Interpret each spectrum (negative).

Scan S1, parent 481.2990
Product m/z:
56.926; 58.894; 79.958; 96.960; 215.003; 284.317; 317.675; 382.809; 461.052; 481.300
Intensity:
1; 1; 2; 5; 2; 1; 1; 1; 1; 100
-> Fragments: 215.003 C8H7O5S-, 96.960 HO4S-. Ion C27H45O5S-, likely [M-H]- of C27H46O5S; structure open. Likely class: Steroids and steroid derivatives. Estimated probability 0.75.
Ranked candidates for C27H46O5S [M-H]-: hydroxycholesterol 24-sulfate, CC(C)C(CCC(C)C1CCC2C3CC=C4CC(O)CCC4(C)C3CCC12C)OS(=O)(=O)O: 0.20 | CC(CCCC(C)C1CCC2C3CC=C4CCCCC4(C)C3CCC12C)C(O)OS(=O)(=O)O: 0.13 | CC(C)CCCC(C)C1CCC2C3CC4OC45CC(OS(=O)(=O)O)CCC5(C)C3CCC12C: 0.08 | larsucosterol, CC(CCCC(C)(C)O)C1CCC2C3CC=C4CC(OS(=O)(=O)O)CCC4(C)C3CCC12C: 0.08 | 26-hydroxycholesterol 3-sulfate, CC(CO)CCCC(C)C1CCC2C3CC=C4CC(OS(=O)(=O)O)CCC4(C)C3CCC12C: 0.06 | none of these: 0.45

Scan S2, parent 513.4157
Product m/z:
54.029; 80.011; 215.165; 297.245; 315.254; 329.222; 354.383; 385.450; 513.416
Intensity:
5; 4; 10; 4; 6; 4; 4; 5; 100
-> Peaks explained: 315.254 C18H35O4-, 215.165 C12H23O3-. Tentative composition C30H57O6-.

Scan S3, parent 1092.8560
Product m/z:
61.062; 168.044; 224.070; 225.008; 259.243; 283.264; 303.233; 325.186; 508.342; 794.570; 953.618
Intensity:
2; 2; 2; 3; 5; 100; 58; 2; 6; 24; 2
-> Tentative composition C64H119NO10P-. Estimated probability 0.81.

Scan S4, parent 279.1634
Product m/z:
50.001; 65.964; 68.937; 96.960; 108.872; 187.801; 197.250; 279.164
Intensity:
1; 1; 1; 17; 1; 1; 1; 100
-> Ion C13H27O4S-, likely [M-H]- of C13H28O4S; structure open. Likely class: Organic sulfuric acids and derivatives. Estimated probability 0.72.
Ranked candidates for C13H28O4S [M-H]-: tridecyl hydrogen sulfate, CCCCCCCCCCCCCOS(=O)(=O)O: 0.26 | 10-methyldodecyl hydrogen sulfate, CCC(C)CCCCCCCCCOS(=O)(=O)O: 0.06 | 7-methyldodecyl hydrogen sulfate, CCCCCC(C)CCCCCCOS(=O)(=O)O: 0.04 | 4-methyldodecyl hydrogen sulfate, CCCCCCCCC(C)CCCOS(=O)(=O)O: 0.03 | 2,9-dimethylundecyl hydrogen sulfate, CCC(C)CCCCCCC(C)COS(=O)(=O)O: 0.03 | none of these: 0.58

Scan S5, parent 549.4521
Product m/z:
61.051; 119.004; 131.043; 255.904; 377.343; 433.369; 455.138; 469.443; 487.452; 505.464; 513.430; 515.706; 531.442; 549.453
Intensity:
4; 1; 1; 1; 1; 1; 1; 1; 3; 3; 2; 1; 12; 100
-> Precursor loses H2O to 531.442, CO2 to 505.464. Main product ions: 531.442 C34H59O4-, 513.430 C34H57O3-, 505.464 C33H61O3-, 487.452 C33H59O2-, 469.443 C33H57O-, 433.369 C28H49O3-. Tentative composition C34H61O5-. Estimated probability 0.87.

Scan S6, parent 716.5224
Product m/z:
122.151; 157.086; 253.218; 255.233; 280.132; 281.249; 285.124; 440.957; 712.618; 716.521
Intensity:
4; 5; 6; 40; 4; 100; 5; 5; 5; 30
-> Tentatively the lipid PE 34:1 (C39H76NO8P, [M-H]-). Estimated probability 0.53.

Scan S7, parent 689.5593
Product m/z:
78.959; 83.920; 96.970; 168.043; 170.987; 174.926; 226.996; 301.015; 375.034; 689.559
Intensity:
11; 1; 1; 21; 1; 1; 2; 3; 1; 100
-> Fragment formulas: 168.043 C4H11NO4P-, 78.959 O3P-. Probably SM 33:0;O2, C38H79N2O6P, as [M-H]-. Estimated probability 0.72.

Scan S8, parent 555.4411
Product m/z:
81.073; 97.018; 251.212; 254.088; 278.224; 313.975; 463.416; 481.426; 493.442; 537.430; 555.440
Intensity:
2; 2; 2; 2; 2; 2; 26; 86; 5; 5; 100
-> Fragments: 537.430 C36H57O3-, 493.442 C35H57O-, 463.416 C30H55O3-. Tentative composition C36H59O4-.

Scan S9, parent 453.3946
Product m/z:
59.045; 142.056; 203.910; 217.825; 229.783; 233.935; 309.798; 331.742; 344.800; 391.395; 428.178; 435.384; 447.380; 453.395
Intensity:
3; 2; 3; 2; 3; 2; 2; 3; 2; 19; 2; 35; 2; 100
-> Precursor loses H2O to 435.384. Ion C28H53O4-, likely [M-H]- of C28H54O4; structure open. Likely class: Fatty Acyls. Estimated probability 0.74.
Ranked candidates for C28H54O4 [M-H]-: 2-docosan-2-ylhexanedioic acid, CCCCCCCCCCCCCCCCCCCCC(C)C(CCCC(=O)O)C(=O)O: 0.14 | Octacosanedioic acid, O=C(O)CCCCCCCCCCCCCCCCCCCCCCCCCCC(=O)O: 0.11 | none of these: 0.75

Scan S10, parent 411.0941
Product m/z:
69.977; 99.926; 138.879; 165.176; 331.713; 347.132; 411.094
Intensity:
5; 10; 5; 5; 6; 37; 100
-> Formula candidates: C19H23O6S2- 0.09. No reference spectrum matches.

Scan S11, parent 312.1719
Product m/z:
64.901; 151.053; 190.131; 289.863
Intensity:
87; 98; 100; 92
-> Tentative composition C18H22N3O2-. Much of the strong signal is not assigned to this ion.

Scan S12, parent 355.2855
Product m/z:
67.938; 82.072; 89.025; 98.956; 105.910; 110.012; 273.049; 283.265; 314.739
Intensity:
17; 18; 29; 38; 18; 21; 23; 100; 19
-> Assigned ions: 283.265 C18H35O2-, 89.025 C3H5O3-. Likely FAHFA 18:0/3:0, CCCCCCCCCCCCCCCCCC(=O)OC(C)C(=O)O or a close isomer (C21H40O4, [M-H]-).

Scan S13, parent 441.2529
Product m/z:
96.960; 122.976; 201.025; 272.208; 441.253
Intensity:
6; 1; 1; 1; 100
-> Tentative composition C20H41O8S-. Estimated probability 0.56.
Ranked candidates for C20H42O8S [M-H]-: CCCCCCCCCCCCOCCOCCOCCOCCOS(=O)(=O)O: 0.37 | none of these: 0.63

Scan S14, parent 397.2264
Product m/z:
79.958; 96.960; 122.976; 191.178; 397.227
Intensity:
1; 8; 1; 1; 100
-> Tentatively 2-[2-(2-dodecoxyethoxy)ethoxy]ethyl hydrogen sulfate, CCCCCCCCCCCCOCCOCCOCCOS(=O)(=O)O or a related isomer (C18H38O7S, [M-H]-). Likely class: Organic sulfuric acids and derivatives. Estimated probability 0.59.
Ranked candidates for C18H38O7S [M-H]-: 2-[2-(2-dodecoxyethoxy)ethoxy]ethyl hydrogen sulfate, CCCCCCCCCCCCOCCOCCOCCOS(=O)(=O)O: 0.59 | none of these: 0.41

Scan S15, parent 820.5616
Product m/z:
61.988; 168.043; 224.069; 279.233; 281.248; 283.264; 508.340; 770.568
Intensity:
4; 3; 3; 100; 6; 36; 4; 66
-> Tentatively the lipid PC 36:2 (C44H84NO8P, [M+Cl]-). Estimated probability 0.66.

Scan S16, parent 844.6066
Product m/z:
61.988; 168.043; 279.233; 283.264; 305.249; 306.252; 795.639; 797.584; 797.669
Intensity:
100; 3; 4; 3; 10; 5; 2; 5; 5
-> Tentative composition C46H87NO10P-. Estimated probability 0.81.

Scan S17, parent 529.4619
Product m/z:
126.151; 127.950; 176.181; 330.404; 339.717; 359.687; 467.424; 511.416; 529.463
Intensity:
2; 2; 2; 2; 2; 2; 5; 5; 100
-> Tentative composition C35H61O3-.

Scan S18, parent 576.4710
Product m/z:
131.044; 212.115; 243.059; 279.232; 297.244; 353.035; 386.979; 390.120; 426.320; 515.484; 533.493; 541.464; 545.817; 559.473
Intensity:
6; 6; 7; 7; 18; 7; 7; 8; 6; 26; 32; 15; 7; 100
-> Composition C36H63O5-; not identified further. What was isolated is the M+1 isotope of that ion.

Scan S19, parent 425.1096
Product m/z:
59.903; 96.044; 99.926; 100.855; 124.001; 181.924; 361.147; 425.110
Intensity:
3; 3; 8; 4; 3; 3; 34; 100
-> Formula candidates: C20H25O6S2- 0.20. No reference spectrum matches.

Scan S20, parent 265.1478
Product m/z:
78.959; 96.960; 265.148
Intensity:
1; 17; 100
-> Likely Dodecyl sulfate, CCCCCCCCCCCCOS(=O)(=O)O or a close isomer (C12H26O4S, [M-H]-). Likely class: Organic sulfuric acids and derivatives. Estimated probability 0.73.
Ranked candidates for C12H26O4S [M-H]-: Dodecyl sulfate, CCCCCCCCCCCCOS(=O)(=O)O: 0.73 | none of these: 0.27

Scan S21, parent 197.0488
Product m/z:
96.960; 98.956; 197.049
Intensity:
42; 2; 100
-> Ion C6H13O5S-, likely [M-H]- of C6H14O5S; structure open. Likely class: Organic sulfuric acids and derivatives. Estimated probability 0.99.

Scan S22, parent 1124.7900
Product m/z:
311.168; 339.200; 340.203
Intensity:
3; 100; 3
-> Tentative composition C66H111NO11P-. Estimated probability 0.73.

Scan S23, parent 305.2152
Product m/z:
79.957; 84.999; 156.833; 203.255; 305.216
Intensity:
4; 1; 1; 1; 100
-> Tentatively 1-Hexadecanesulfonic acid, CCCCCCCCCCCCCCCCS(=O)(=O)O or a related isomer (C16H34O3S, [M-H]-). Likely class: Organic sulfonic acids and derivatives. Estimated probability 0.65.
Ranked candidates for C16H34O3S [M-H]-: 1-Hexadecanesulfonic acid, CCCCCCCCCCCCCCCCS(=O)(=O)O: 0.65 | none of these: 0.35

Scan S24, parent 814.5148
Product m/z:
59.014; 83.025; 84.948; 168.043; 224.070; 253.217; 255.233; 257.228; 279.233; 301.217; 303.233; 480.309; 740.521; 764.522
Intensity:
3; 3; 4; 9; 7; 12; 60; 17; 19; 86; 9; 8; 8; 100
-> Tentative composition C44H78ClNO8P-. Estimated probability 0.70.

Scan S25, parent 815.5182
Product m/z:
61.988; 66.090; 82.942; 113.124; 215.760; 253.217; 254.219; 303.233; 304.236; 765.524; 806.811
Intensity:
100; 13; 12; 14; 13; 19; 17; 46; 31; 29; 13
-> Tentative composition C44H78ClNO8P-. What was isolated is the M+1 isotope of that ion. Estimated probability 0.69.

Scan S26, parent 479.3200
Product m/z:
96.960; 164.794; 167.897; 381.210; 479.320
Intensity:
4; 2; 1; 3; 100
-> Tentatively CC(C)C(C)CCC(C)C1CCC2C3CC=C4CC(OS(=O)(=O)O)CCC4(C)C3CCC12C or a related isomer (C28H48O4S, [M-H]-). Likely class: Steroids and steroid derivatives. Estimated probability 0.56.
Ranked candidates for C28H48O4S [M-H]-: CC(C)C(C)CCC(C)C1CCC2C3CC=C4CC(OS(=O)(=O)O)CCC4(C)C3CCC12C: 0.16 | CC1CCC2(C)C(=CCC3C2CCC2(C)C(C(C)CCC(OS(=O)(=O)O)C(C)C)CCC32)C1: 0.07 | none of these: 0.77

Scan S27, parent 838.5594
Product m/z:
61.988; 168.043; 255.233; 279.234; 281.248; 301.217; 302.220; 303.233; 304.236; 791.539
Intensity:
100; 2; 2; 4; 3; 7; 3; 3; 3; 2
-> Tentative composition C46H81NO10P-. Likely class: Glycerophospholipids. Estimated probability 0.84.

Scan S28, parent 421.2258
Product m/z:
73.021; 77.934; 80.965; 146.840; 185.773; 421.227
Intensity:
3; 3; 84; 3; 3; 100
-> Tentatively Docusate, CCCCC(CC)COC(=O)CC(C(=O)OCC(CC)CCCC)S(=O)(=O)O or a related isomer (C20H38O7S, [M-H]-). Estimated probability 0.53.
Ranked candidates for C20H38O7S [M-H]-: Docusate, CCCCC(CC)COC(=O)CC(C(=O)OCC(CC)CCCC)S(=O)(=O)O: 0.48 | 1,4-dioctoxy-1,4-dioxobutane-2-sulfonic acid, CCCCCCCCOC(=O)CC(C(=O)OCCCCCCCC)S(=O)(=O)O: 0.10 | 1,4-bis(2-methylheptoxy)-1,4-dioxobutane-2-sulfonic acid, CCCCCC(C)COC(=O)CC(C(=O)OCC(C)CCCCC)S(=O)(=O)O: 0.04 | 1,4-bis(3,4-dimethylhexoxy)-1,4-dioxobutane-2-sulfonic acid, CCC(C)C(C)CCOC(=O)CC(C(=O)OCCC(C)C(C)CC)S(=O)(=O)O: 0.03 | none of these: 0.35

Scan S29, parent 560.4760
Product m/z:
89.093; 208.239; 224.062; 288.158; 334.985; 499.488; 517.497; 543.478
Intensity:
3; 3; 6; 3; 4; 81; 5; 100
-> Composition C36H63O4-; not identified further. What was isolated is the M+1 isotope of that ion.
